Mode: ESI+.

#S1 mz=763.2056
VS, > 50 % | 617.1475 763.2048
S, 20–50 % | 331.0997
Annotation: Likely formula C33H40O19 ([M+Na]+, ion C33H40NaO19+). Class: Flavonoids. (p = 0.72). Eluted at 244 s.
Chance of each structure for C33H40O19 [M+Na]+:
CC1OC(Oc2c(-c3ccc(O)cc3)oc3cc(OC4OC(CO)C(O)C(O)C4OC4OC(C)C(O)C(O)C4O)cc(O)c3c2=O)C(O)C(O)C1O, p=5%
CC1OC(OCC2OC(Oc3c(-c4ccc(O)cc4)oc4cc(C5OC(CO)C(O)C(O)C5O)cc(O)c4c3=O)C(O)C(O)C2O)C(O)C(O)C1O, p=5%
CC1OC(Oc2cc(O)c3c(=O)c(OC4OC(C)C(O)C(O)C4OC4C(O)OC(CO)C(O)C4O)c(-c4ccc(O)cc4)oc3c2)C(O)C(O)C1O, p=4%
CC1OC(Oc2cc(O)c3c(=O)c(O)c(-c4ccc(OC5C(CO)OC(OC6C(C)OC(O)C(O)C6O)C(O)C5O)cc4)oc3c2)C(O)C(O)C1O, p=3%
none of these, p=83%
Annotated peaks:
331.0997: C12H20NaO9+
617.1475: C27H30NaO15+
763.2048: C33H40NaO19+ precursor

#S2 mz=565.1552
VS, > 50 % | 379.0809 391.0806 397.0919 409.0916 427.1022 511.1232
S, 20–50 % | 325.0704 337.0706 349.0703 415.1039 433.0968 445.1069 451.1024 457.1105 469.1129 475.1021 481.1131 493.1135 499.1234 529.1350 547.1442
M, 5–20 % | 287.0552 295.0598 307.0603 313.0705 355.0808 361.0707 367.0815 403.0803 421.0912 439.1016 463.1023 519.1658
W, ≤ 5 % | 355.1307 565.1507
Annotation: The ion is C26H29O14+. Class: Flavonoids. (p = 1.00). Eluted at 245 s.
Annotated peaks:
287.0552: C15H11O6+
295.0598: C17H11O5+
307.0603: C18H11O5+
313.0705: C17H13O6+
325.0704: C18H13O6+
337.0706: C19H13O6+
355.0808: C19H15O7+
367.0815: C20H15O7+
397.0919: C21H17O8+
403.0803: C23H15O7+
415.1039: C21H19O9+
421.0912: C23H17O8+
427.1022: C22H19O9+
433.0968: C17H21O13+
439.1016: C23H19O9+
451.1024: C24H19O9+
463.1023: C25H19O9+
469.1129: C24H21O10+ (C2H8O4 lost)
475.1021: C26H19O9+ (H10O5 lost)
481.1131: C25H21O10+ (CH8O4 lost)
493.1135: C26H21O10+ (H8O4 lost)
499.1234: C25H23O11+ (CH6O3 lost)
511.1232: C26H23O11+ (3 H2O lost)
529.1350: C26H25O12+ (2 H2O lost)
547.1442: C26H27O13+ (H2O lost)
565.1507: C26H29O14+ precursor

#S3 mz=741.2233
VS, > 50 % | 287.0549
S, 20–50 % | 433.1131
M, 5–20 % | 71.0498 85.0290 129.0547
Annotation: [M+H]+ of C33H40O19; a weak lead is CC1OC(Oc2c(-c3ccc(O)cc3)oc3cc(OC4OC(CO)C(O)C(O)C4OC4OC(C)C(O)C(O)C4O)cc(O)c3c2=O)C(O)C(O)C1O or something close to it. Class: Flavonoids. (p = 0.53). Eluted at 246 s.
Chance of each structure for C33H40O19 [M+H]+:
Kaempferol-3-Glucoside-2''-Rhamnoside-7-Rhamnoside, CC1OC(Oc2cc(O)c3c(=O)c(OC4OC(CO)C(O)C(O)C4OC4OC(C)C(O)C(O)C4O)c(-c4ccc(O)cc4)oc3c2)C(O)C(O)C1O, p=16%
CC1OC(Oc2cc(O)c3c(=O)c(OC4OC(C)C(O)C(O)C4OC4OC(CO)C(O)C(O)C4O)c(-c4ccc(O)cc4)oc3c2)C(O)C(O)C1O, p=10%
CC1OC(Oc2c(-c3ccc(O)cc3)oc3cc(OC4OC(CO)C(O)C(O)C4OC4OC(C)C(O)C(O)C4O)cc(O)c3c2=O)C(O)C(O)C1O, p=9%
CC1OC(Oc2cc(O)c3c(=O)c(OC4OC(C)C(OC5OC(CO)C(O)C(O)C5O)C(O)C4O)c(-c4ccc(O)cc4)oc3c2)C(O)C(O)C1O, p=8%
none of these, p=57%
Annotated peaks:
71.0498: C4H7O+
85.0290: C4H5O2+
129.0547: C6H9O3+
287.0549: C15H11O6+
433.1131: C21H21O10+

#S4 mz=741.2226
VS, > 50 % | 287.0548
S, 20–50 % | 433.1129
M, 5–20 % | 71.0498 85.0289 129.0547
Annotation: [M+H]+ of C33H40O19; a weak lead is CC1OC(Oc2c(-c3ccc(O)cc3)oc3cc(OC4OC(CO)C(O)C(O)C4OC4OC(C)C(O)C(O)C4O)cc(O)c3c2=O)C(O)C(O)C1O or something close to it. Class: Flavonoids. (p = 0.53). Eluted at 241 s.
Chance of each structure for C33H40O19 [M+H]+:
Kaempferol-3-Glucoside-2''-Rhamnoside-7-Rhamnoside, CC1OC(Oc2cc(O)c3c(=O)c(OC4OC(CO)C(O)C(O)C4OC4OC(C)C(O)C(O)C4O)c(-c4ccc(O)cc4)oc3c2)C(O)C(O)C1O, p=16%
CC1OC(Oc2cc(O)c3c(=O)c(OC4OC(C)C(O)C(O)C4OC4OC(CO)C(O)C(O)C4O)c(-c4ccc(O)cc4)oc3c2)C(O)C(O)C1O, p=10%
CC1OC(Oc2c(-c3ccc(O)cc3)oc3cc(OC4OC(CO)C(O)C(O)C4OC4OC(C)C(O)C(O)C4O)cc(O)c3c2=O)C(O)C(O)C1O, p=9%
CC1OC(Oc2cc(O)c3c(=O)c(OC4OC(C)C(OC5OC(CO)C(O)C(O)C5O)C(O)C4O)c(-c4ccc(O)cc4)oc3c2)C(O)C(O)C1O, p=8%
none of these, p=57%
Annotated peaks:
71.0498: C4H7O+
85.0289: C4H5O2+
129.0547: C6H9O3+
287.0548: C15H11O6+
433.1129: C21H21O10+

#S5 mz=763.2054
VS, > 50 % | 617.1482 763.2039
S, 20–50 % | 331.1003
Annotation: [M+Na]+ of C33H40O19; a weak lead is CC1OC(Oc2c(-c3ccc(O)cc3)oc3cc(OC4OC(CO)C(O)C(O)C4OC4OC(C)C(O)C(O)C4O)cc(O)c3c2=O)C(O)C(O)C1O or something close to it. Class: Flavonoids. (p = 0.51). Eluted at 245 s.
Chance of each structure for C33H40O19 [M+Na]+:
Grosvenorine, CC1OC(Oc2c(-c3ccc(O)cc3)oc3cc(OC4OC(C)C(O)C(O)C4OC4OC(CO)C(O)C(O)C4O)cc(O)c3c2=O)C(O)C(O)C1O, p=30%
CC1OC(Oc2c(-c3ccc(O)cc3)oc3cc(OC4OC(CO)C(O)C(O)C4OC4OC(C)C(O)C(O)C4O)cc(O)c3c2=O)C(O)C(O)C1O, p=11%
CC1OC(OCC2OC(Oc3c(-c4ccc(O)cc4)oc4cc(C5OC(CO)C(O)C(O)C5O)cc(O)c4c3=O)C(O)C(O)C2O)C(O)C(O)C1O, p=10%
CC1OC(Oc2cc(O)c3c(=O)c(O)c(-c4ccc(OC5C(CO)OC(OC6C(C)OC(O)C(O)C6O)C(O)C5O)cc4)oc3c2)C(O)C(O)C1O, p=6%
none of these, p=43%
Annotated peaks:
331.1003: C12H20NaO9+
617.1482: C27H30NaO15+
763.2039: C33H40NaO19+ precursor

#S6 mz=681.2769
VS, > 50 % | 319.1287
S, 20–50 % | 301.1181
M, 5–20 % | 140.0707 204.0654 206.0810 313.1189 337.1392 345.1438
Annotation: By mass alone: 140.0707 C7H10NO2+. Formula candidates: C34H41N4O11+, score 0.19. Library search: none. Eluted at 243 s.

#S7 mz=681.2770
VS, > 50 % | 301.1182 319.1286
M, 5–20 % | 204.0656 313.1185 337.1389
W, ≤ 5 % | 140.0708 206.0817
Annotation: Formula candidates: C34H41N4O11+, score 0.18. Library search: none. Eluted at 244 s.

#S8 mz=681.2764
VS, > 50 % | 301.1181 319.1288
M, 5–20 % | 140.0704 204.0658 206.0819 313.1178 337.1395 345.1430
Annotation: Formula candidates: C34H41N4O11+, score 0.18. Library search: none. Eluted at 241 s.

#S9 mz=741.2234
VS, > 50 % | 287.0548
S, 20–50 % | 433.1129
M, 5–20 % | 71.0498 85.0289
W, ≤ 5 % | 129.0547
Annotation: [M+H]+ of C33H40O19; a weak lead is CC1OC(Oc2c(-c3ccc(O)cc3)oc3cc(OC4OC(CO)C(O)C(O)C4OC4OC(C)C(O)C(O)C4O)cc(O)c3c2=O)C(O)C(O)C1O or something close to it. Class: Flavonoids. (p = 0.53). Eluted at 244 s.
Chance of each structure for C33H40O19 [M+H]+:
Kaempferol-3-Glucoside-2''-Rhamnoside-7-Rhamnoside, CC1OC(Oc2cc(O)c3c(=O)c(OC4OC(CO)C(O)C(O)C4OC4OC(C)C(O)C(O)C4O)c(-c4ccc(O)cc4)oc3c2)C(O)C(O)C1O, p=16%
CC1OC(Oc2cc(O)c3c(=O)c(OC4OC(C)C(O)C(O)C4OC4OC(CO)C(O)C(O)C4O)c(-c4ccc(O)cc4)oc3c2)C(O)C(O)C1O, p=10%
CC1OC(Oc2c(-c3ccc(O)cc3)oc3cc(OC4OC(CO)C(O)C(O)C4OC4OC(C)C(O)C(O)C4O)cc(O)c3c2=O)C(O)C(O)C1O, p=9%
CC1OC(Oc2cc(O)c3c(=O)c(OC4OC(C)C(OC5OC(CO)C(O)C(O)C5O)C(O)C4O)c(-c4ccc(O)cc4)oc3c2)C(O)C(O)C1O, p=8%
none of these, p=57%
Annotated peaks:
71.0498: C4H7O+
85.0289: C4H5O2+
129.0547: C6H9O3+
287.0548: C15H11O6+
433.1129: C21H21O10+

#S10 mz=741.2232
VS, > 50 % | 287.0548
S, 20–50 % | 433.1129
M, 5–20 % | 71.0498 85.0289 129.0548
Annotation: [M+H]+ of C33H40O19; a weak lead is CC1OC(Oc2c(-c3ccc(O)cc3)oc3cc(OC4OC(CO)C(O)C(O)C4OC4OC(C)C(O)C(O)C4O)cc(O)c3c2=O)C(O)C(O)C1O or something close to it. Class: Flavonoids. (p = 0.53). Eluted at 243 s.
Chance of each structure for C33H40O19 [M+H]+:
Kaempferol-3-Glucoside-2''-Rhamnoside-7-Rhamnoside, CC1OC(Oc2cc(O)c3c(=O)c(OC4OC(CO)C(O)C(O)C4OC4OC(C)C(O)C(O)C4O)c(-c4ccc(O)cc4)oc3c2)C(O)C(O)C1O, p=16%
CC1OC(Oc2cc(O)c3c(=O)c(OC4OC(C)C(O)C(O)C4OC4OC(CO)C(O)C(O)C4O)c(-c4ccc(O)cc4)oc3c2)C(O)C(O)C1O, p=10%
CC1OC(Oc2c(-c3ccc(O)cc3)oc3cc(OC4OC(CO)C(O)C(O)C4OC4OC(C)C(O)C(O)C4O)cc(O)c3c2=O)C(O)C(O)C1O, p=9%
CC1OC(Oc2cc(O)c3c(=O)c(OC4OC(C)C(OC5OC(CO)C(O)C(O)C5O)C(O)C4O)c(-c4ccc(O)cc4)oc3c2)C(O)C(O)C1O, p=8%
none of these, p=57%
Annotated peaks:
71.0498: C4H7O+
85.0289: C4H5O2+
129.0548: C6H9O3+
287.0548: C15H11O6+
433.1129: C21H21O10+

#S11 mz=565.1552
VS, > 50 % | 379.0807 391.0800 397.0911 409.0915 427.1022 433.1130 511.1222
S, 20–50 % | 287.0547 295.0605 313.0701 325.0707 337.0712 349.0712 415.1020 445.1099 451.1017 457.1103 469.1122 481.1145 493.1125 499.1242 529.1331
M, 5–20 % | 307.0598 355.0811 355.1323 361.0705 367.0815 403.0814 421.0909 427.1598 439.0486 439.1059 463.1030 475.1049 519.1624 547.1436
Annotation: The ion is C26H29O14+. Class: Flavonoids. (p = 1.00). Eluted at 244 s.
Annotated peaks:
287.0547: C15H11O6+
295.0605: C17H11O5+
307.0598: C18H11O5+
313.0701: C17H13O6+
325.0707: C18H13O6+
337.0712: C19H13O6+
355.0811: C19H15O7+
355.1323: C24H19O3+
367.0815: C20H15O7+
397.0911: C21H17O8+
403.0814: C23H15O7+
415.1020: C21H19O9+
421.0909: C23H17O8+
427.1022: C22H19O9+
433.1130: C21H21O10+
451.1017: C24H19O9+
463.1030: C25H19O9+
469.1122: C24H21O10+ (C2H8O4 lost)
481.1145: C25H21O10+ (CH8O4 lost)
493.1125: C26H21O10+ (H8O4 lost)
499.1242: C25H23O11+ (CH6O3 lost)
511.1222: C26H23O11+ (3 H2O lost)
529.1331: C26H25O12+ (2 H2O lost)
547.1436: C26H27O13+ (H2O lost)

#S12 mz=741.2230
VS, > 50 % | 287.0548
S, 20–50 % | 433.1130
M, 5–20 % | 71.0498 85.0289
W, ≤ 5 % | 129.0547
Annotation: [M+H]+ of C33H40O19; a weak lead is CC1OC(Oc2c(-c3ccc(O)cc3)oc3cc(OC4OC(CO)C(O)C(O)C4OC4OC(C)C(O)C(O)C4O)cc(O)c3c2=O)C(O)C(O)C1O or something close to it. Class: Flavonoids. (p = 0.53). Eluted at 242 s.
Chance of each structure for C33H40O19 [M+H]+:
Kaempferol-3-Glucoside-2''-Rhamnoside-7-Rhamnoside, CC1OC(Oc2cc(O)c3c(=O)c(OC4OC(CO)C(O)C(O)C4OC4OC(C)C(O)C(O)C4O)c(-c4ccc(O)cc4)oc3c2)C(O)C(O)C1O, p=16%
CC1OC(Oc2cc(O)c3c(=O)c(OC4OC(C)C(O)C(O)C4OC4OC(CO)C(O)C(O)C4O)c(-c4ccc(O)cc4)oc3c2)C(O)C(O)C1O, p=10%
CC1OC(Oc2c(-c3ccc(O)cc3)oc3cc(OC4OC(CO)C(O)C(O)C4OC4OC(C)C(O)C(O)C4O)cc(O)c3c2=O)C(O)C(O)C1O, p=9%
CC1OC(Oc2cc(O)c3c(=O)c(OC4OC(C)C(OC5OC(CO)C(O)C(O)C5O)C(O)C4O)c(-c4ccc(O)cc4)oc3c2)C(O)C(O)C1O, p=8%
none of these, p=57%
Annotated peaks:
71.0498: C4H7O+
85.0289: C4H5O2+
129.0547: C6H9O3+
287.0548: C15H11O6+
433.1130: C21H21O10+

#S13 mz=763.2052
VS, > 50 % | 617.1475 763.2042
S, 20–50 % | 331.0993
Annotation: [M+Na]+ of C33H40O19; a weak lead is CC1OC(Oc2c(-c3ccc(O)cc3)oc3cc(OC4OC(CO)C(O)C(O)C4OC4OC(C)C(O)C(O)C4O)cc(O)c3c2=O)C(O)C(O)C1O or something close to it. Class: Flavonoids. (p = 0.52). Eluted at 243 s.
Chance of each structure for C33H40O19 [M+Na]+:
CC1OC(Oc2c(-c3ccc(O)cc3)oc3cc(OC4OC(CO)C(O)C(O)C4OC4OC(C)C(O)C(O)C4O)cc(O)c3c2=O)C(O)C(O)C1O, p=29%
Kaempferol-3-Glucoside-2''-Rhamnoside-7-Rhamnoside, CC1OC(Oc2cc(O)c3c(=O)c(OC4OC(CO)C(O)C(O)C4OC4OC(C)C(O)C(O)C4O)c(-c4ccc(O)cc4)oc3c2)C(O)C(O)C1O, p=23%
Kaempferol-3-O-robinoside-7-O-rhamnoside, CC1OC(OCC2OC(Oc3c(-c4ccc(O)cc4)oc4cc(OC5OC(C)C(O)C(O)C5O)cc(O)c4c3=O)C(O)C(O)C2O)C(O)C(O)C1O, p=19%
none of these, p=29%
Annotated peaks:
331.0993: C12H20NaO9+
617.1475: C27H30NaO15+
763.2042: C33H40NaO19+ precursor

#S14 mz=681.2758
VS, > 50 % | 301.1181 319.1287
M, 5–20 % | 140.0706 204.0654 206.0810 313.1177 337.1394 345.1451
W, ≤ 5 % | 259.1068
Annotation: By mass alone: 140.0706 C7H10NO2+. Formula candidates: C34H41N4O11+, score 0.18. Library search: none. Eluted at 239 s.

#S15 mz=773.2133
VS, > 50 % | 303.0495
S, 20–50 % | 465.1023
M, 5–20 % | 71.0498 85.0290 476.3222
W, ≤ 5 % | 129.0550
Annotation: Likely formula C33H40O21 ([M+H]+, ion C33H41O21+). Class: Flavonoids. (p = 1.00). Eluted at 243 s.
Chance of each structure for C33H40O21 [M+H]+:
CC1OC(OC2C(Oc3c(-c4ccc(O)c(O)c4)oc4cc(OC5OC(CO)C(O)C(O)C5O)cc(O)c4c3=O)OC(CO)C(O)C2O)C(O)C(O)C1O, p=8%
CC1OC(OCC2OC(Oc3c(-c4ccc(O)cc4)oc4cc(O)c(OC5OC(CO)C(O)C(O)C5O)c(O)c4c3=O)C(O)C(O)C2O)C(O)C(O)C1O, p=4%
CC1OC(OCC2OC(Oc3cc(O)c4c(=O)c(OC5OC(CO)C(O)C(O)C5O)c(-c5ccc(O)c(O)c5)oc4c3)C(O)C(O)C2O)C(O)C(O)C1O, p=3%
none of these, p=85%
Annotated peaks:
71.0498: C4H7O+
85.0290: C4H5O2+
129.0550: C6H9O3+
303.0495: C15H11O7+
465.1023: C21H21O12+

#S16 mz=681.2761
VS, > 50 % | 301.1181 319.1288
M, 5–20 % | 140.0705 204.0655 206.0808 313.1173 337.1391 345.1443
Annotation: By mass alone: 140.0705 C7H10NO2+. Formula candidates: C34H41N4O11+, score 0.12. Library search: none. Eluted at 240 s.

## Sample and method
Species: Pueraria montana
Acquired on: Orbitrap Fusion
Study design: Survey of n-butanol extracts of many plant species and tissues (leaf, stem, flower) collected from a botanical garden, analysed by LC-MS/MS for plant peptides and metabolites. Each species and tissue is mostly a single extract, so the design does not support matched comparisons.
Setting: botanical garden, adult live plants
Study: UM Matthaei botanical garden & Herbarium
